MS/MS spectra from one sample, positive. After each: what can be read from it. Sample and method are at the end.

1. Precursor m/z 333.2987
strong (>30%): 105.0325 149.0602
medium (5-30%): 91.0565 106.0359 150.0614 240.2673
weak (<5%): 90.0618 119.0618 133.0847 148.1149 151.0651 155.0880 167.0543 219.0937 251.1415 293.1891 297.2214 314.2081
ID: Ion formula probably C19H41O4+. A better scan would help confirm this. It comes off at 7.8 min.

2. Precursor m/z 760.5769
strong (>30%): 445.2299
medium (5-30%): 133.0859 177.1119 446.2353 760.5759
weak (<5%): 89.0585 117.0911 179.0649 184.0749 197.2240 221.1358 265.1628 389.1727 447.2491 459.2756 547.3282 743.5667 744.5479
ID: Ion formula probably C38H82NO13+. A better scan would help confirm this. Some main peaks are unassigned, so the spectrum may be mixed. It comes off at 7.9 min.

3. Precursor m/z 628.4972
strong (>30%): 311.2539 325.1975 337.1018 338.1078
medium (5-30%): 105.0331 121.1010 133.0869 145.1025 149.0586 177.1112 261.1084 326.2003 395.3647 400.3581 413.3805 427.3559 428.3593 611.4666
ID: Ion formula probably C32H70NO10+. It comes off at 7.9 min.

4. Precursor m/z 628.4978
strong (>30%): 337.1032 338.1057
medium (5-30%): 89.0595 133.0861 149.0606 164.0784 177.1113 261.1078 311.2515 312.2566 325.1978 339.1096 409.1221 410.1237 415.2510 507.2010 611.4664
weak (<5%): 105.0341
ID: Small ions: 133.0861 C6H13O3+, 89.0595 C4H9O2+. No confident formula. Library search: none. It comes off at 8.0 min.

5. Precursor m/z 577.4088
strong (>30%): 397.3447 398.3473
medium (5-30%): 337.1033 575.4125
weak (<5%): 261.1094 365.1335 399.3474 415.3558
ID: Ion formula probably C34H57O7+. A better scan would help confirm this. (p = 0.70). It comes off at 8.0 min.
Peak assignments: m/z 397.3447 C28H45O+
Chance of each structure for C34H56O7 [M+H]+: CC(C)C(C)CCC(C)C1CCC2C3CC=C4CC(OC5OC(CO)C(O)C(O)C5O)CCC4(C)C3C(=O)CC12C 0.11; CC1CCC2(CC3CC4C5CCC6CC(OC7OC(CO)C(O)C(O)C7O)CCC6(C)C5CCC4(C)C3C2C)OC1 0.07; not listed 0.82

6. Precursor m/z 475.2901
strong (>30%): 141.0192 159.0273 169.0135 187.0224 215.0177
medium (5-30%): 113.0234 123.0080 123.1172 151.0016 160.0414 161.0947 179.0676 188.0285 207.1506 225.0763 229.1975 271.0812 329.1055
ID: Likely formula C24H42O9 ([M+H]+, ion C24H43O9+). (p = 0.91). It comes off at 8.0 min.
Peak assignments: m/z 215.0177 C8H7O7+; m/z 187.0224 C7H7O6+; m/z 169.0135 C7H5O5+; m/z 161.0947 C11H13O+; m/z 159.0273 C6H7O5+; m/z 123.1172 C9H15+; m/z 113.0234 C5H5O3+
Chance of each structure for C24H42O9 [M+H]+: CCCCOC(=O)CC(C(=O)OCCCC)C(C(=O)OCCCC)C(O)C(=O)OCCCC (in silico) 0.12; not listed 0.88

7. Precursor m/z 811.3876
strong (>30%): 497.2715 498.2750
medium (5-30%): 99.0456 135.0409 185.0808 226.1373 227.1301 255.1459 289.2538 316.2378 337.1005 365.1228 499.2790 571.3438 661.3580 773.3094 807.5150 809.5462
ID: Likely formula C42H60O14 ([M+Na]+, ion C42H60NaO14+). A better scan would help confirm this. (p = 0.72). It comes off at 8.0 min.
Peak assignments: m/z 661.3580 C36H53O11+; m/z 498.2750 C31H39NaO4+•; m/z 365.1228 C18H21O8+; m/z 185.0808 C9H13O4+; m/z 135.0409 C6H8NaO2+

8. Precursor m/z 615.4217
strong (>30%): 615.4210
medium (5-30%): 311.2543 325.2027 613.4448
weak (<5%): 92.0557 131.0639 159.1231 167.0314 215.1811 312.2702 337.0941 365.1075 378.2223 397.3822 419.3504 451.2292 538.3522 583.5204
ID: Ion formula probably C35H60NaO7+. A better scan would help confirm this. It comes off at 8.1 min.

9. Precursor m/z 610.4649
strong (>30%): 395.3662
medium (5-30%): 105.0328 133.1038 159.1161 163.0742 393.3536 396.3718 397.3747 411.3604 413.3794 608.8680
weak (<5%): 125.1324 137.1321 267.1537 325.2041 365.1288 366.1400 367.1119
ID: Likely formula C35H60O7 ([M+NH4]+, ion C35H64NO7+). Some main peaks are unassigned, so the spectrum may be mixed. It comes off at 8.1 min.

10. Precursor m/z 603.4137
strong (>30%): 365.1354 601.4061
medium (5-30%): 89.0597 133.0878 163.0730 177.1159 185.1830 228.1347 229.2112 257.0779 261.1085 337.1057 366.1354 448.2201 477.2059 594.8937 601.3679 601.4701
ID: Small ions: 89.0597 C4H9O2+. No confident formula. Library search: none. It comes off at 8.1 min.

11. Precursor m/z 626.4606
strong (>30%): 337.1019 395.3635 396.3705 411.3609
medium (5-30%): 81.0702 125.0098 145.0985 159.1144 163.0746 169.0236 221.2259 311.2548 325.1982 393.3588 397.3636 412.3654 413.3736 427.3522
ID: Ion formula probably C35H64NO8+. A better scan would help confirm this. It comes off at 8.2 min.

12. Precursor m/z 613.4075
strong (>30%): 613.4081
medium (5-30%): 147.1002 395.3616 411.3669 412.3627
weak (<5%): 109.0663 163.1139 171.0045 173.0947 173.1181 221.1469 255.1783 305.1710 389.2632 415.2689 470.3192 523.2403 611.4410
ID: Ion formula probably C35H58NaO7+. A better scan would help confirm this. It comes off at 8.3 min.

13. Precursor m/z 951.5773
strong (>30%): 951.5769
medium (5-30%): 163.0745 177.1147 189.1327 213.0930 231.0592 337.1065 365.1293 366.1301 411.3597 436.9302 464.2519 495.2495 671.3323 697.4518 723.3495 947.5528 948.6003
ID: No confident formula. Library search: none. It comes off at 8.3 min.

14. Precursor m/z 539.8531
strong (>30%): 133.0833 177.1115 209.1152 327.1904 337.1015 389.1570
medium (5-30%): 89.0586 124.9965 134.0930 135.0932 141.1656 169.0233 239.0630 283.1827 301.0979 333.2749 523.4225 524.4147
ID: Small ions: 169.0233 C6H5N2O4+, 89.0586 C4H9O2+. No confident formula. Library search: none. It comes off at 8.3 min.

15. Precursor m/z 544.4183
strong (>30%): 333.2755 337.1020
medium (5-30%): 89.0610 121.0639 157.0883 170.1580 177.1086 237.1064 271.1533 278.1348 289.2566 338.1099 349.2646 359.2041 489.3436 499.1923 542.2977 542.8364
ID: Ion formula probably C30H58NO7+. Some main peaks are unassigned, so the spectrum may be mixed. It comes off at 8.3 min.

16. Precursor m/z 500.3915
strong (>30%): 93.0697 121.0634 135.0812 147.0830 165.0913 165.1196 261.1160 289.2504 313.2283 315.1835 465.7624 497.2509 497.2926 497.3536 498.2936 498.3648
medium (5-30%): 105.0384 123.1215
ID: Ion formula probably C28H54NO6+. A better scan would help confirm this. It comes off at 8.4 min.

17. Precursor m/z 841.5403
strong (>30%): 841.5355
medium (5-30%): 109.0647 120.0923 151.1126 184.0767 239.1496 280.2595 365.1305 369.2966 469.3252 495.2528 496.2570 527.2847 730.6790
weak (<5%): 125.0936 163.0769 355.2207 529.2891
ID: Small ions: 109.0647 C7H9O+. No confident formula. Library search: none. It comes off at 8.4 min.

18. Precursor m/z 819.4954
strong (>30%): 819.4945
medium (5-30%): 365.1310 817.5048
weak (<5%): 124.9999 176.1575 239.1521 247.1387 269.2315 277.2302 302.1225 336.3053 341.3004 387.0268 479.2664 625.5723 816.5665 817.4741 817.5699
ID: No confident formula. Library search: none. It comes off at 8.4 min.

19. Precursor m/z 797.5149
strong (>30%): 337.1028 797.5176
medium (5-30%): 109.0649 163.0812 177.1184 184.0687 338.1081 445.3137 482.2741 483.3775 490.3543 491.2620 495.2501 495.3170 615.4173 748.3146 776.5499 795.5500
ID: Small ions: 109.0649 C7H9O+. No confident formula. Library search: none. It comes off at 8.4 min.

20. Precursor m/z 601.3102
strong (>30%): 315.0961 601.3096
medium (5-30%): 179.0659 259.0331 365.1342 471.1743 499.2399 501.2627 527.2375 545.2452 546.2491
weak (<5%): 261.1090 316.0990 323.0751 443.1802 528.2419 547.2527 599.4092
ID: Likely formula C28H51O10P ([M+Na]+, ion C28H51NaO10P+). (p = 0.81). It comes off at 8.5 min.
Peak assignments: m/z 601.3096 precursor; m/z 545.2452 C24H43NaO10P+ (loss of C4H8); m/z 527.2375 C24H41NaO9P+ (loss of C4H10O); m/z 499.2399 C23H41NaO8P+; m/z 471.1743 C20H33NaO9P+; m/z 443.1802 C19H33NaO8P+; m/z 315.0961 C12H21NaO6P+; m/z 259.0331 C8H13NaO6P+

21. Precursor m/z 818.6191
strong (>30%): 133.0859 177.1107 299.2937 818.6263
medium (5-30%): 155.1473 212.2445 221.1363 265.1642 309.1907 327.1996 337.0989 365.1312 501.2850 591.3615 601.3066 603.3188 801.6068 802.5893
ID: Small ions: 133.0859 C6H13O3+. No confident formula. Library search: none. It comes off at 8.5 min.

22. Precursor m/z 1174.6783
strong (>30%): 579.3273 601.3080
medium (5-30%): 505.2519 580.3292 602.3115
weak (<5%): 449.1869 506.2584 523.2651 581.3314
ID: Ion formula probably C56H106NO20P2+. Another ion of the same compound would help confirm this. Some main peaks are unassigned, so the spectrum may be mixed. It comes off at 8.5 min.

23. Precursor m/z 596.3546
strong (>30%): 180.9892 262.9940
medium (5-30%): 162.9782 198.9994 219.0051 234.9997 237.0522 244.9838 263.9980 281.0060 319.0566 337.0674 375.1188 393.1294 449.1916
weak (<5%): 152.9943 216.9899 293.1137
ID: Ion formula probably C28H55NO10P+. (p = 0.64). It comes off at 8.6 min.
Peak assignments: m/z 319.0566 C12H16O8P+; m/z 293.1137 C12H22O6P+; m/z 262.9940 C8H8O8P+; m/z 244.9838 C8H6O7P+; m/z 237.0522 C8H14O6P+; m/z 234.9997 C7H8O7P+; m/z 219.0051 C7H8O6P+; m/z 216.9899 C7H6O6P+; m/z 198.9994 C4H8O7P+; m/z 180.9892 C4H6O6P+; m/z 162.9782 C4H4O5P+; m/z 152.9943 C3H6O5P+

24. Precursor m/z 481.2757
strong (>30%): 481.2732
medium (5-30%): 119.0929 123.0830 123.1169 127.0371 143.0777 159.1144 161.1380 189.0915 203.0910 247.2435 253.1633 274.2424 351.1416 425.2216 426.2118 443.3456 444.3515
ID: Composition C24H42NaO8+; not identified further. Another ion of the same compound would help confirm this. It comes off at 8.6 min.

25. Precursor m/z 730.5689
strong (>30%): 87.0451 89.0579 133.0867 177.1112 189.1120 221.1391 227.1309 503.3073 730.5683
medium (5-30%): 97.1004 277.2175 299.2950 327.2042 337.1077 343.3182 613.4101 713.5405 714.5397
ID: Ion formula probably C37H80NO12+. A better scan would help confirm this. It comes off at 8.6 min.

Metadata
Organism: Homo sapiens
Acquired on: maXis
Study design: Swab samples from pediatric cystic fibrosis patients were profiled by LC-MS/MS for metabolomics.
Method: maXis LC-MS/MS
Clinical group: pediatric cystic fibrosis
Dataset: Pediatric CF samples
Keywords: Cystic fibrosis, pediatric
